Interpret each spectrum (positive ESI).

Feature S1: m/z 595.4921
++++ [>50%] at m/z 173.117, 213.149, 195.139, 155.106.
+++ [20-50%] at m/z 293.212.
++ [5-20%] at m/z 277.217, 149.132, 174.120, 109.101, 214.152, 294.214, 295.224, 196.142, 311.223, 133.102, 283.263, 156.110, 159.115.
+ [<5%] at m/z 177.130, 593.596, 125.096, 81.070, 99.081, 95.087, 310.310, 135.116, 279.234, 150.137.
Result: Small ions: 173.117 C9H17O3+, 155.106 C9H15O2+, 149.132 C11H17+, 109.101 C8H13+. Eluted at 8.7 min.

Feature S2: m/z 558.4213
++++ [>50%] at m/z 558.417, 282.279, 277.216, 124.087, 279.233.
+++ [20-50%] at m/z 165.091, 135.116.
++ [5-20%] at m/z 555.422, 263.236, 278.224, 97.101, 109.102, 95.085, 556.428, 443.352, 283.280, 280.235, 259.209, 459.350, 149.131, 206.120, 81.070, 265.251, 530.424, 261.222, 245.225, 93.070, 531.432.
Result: Small ions: 165.091 C10H13O2+, 135.116 C10H15+, 124.087 C6H10N3+, 97.101 C7H13+, 95.085 C7H11+, 93.070 C7H9+, 81.070 C6H9+. Eluted at 8.8 min.

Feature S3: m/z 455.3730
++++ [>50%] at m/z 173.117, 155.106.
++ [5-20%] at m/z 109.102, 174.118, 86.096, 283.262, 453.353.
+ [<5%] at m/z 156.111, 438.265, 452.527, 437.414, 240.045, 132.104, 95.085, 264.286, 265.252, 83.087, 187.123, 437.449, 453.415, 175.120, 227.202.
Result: Formula candidates: C27H51O5+ 0.74. Top candidate: [M+H]+ of C27H50O5. If C27H51O5+: main product ions: 283.262 C18H35O2+, 173.117 C9H17O3+, 155.106 C9H15O2+, 109.102 C8H13+. Eluted at 8.7 min.

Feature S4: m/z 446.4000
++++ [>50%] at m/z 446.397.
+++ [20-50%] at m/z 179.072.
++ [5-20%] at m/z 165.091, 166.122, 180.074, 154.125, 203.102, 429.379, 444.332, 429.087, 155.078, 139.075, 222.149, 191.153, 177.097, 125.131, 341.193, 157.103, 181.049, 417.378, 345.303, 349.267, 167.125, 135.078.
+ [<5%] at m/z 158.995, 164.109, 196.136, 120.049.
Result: Ion formula probably C29H52NO2+. Eluted at 8.9 min.

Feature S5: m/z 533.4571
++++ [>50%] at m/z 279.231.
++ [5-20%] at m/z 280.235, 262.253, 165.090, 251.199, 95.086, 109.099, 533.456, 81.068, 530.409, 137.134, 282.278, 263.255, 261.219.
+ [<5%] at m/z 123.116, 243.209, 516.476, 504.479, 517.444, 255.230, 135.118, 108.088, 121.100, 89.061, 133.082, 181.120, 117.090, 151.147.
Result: Ion formula probably C34H61O4+. Eluted at 8.6 min.
Annotated peaks: 533.456: precursor; 279.231: C18H31O2+; 255.230: C16H31O2+; 123.116: C9H15+; 95.086: C7H11+

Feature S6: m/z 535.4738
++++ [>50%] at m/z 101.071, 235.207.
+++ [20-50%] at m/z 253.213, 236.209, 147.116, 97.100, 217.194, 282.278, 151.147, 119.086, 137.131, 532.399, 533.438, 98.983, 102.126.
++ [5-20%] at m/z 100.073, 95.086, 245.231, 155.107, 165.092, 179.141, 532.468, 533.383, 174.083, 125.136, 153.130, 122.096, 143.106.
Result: Ion formula probably C34H63O4+. This scan alone may not settle the call. Much of the strong signal is not assigned to this ion. Eluted at 8.9 min.

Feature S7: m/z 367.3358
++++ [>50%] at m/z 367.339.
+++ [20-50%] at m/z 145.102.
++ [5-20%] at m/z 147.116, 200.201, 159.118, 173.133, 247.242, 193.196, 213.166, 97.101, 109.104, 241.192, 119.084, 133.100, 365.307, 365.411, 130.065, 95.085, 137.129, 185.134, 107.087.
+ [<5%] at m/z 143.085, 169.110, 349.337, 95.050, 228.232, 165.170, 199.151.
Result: Small ions: 147.116 C11H15+, 145.102 C11H13+, 143.085 C11H11+, 133.100 C10H13+, 130.065 C9H8N+, 97.101 C7H13+, 95.085 C7H11+. Eluted at 8.9 min.

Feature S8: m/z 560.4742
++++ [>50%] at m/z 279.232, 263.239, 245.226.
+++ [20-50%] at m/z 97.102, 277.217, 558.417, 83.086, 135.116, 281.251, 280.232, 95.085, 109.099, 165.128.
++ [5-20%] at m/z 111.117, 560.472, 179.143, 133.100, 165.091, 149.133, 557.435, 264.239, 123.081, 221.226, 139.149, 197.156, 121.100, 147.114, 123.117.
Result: Small ions: 165.091 C10H13O2+, 135.116 C10H15+, 123.117 C9H15+, 123.081 C8H11O+, 111.117 C8H15+, 95.085 C7H11+. Eluted at 8.7 min.

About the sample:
Source: Homo sapiens
Mass spectrometer: maXis impact HD
Preparation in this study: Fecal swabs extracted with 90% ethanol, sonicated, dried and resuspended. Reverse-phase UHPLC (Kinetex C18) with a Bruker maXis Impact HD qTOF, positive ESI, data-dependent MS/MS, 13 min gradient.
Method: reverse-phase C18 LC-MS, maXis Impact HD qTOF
Material: stool (fecal swab)
Extract: 90% ethanol-water
Data set: American Gut Phase 1 - Metabolomics
Keywords: human, stool, fecal, metabolome
Repository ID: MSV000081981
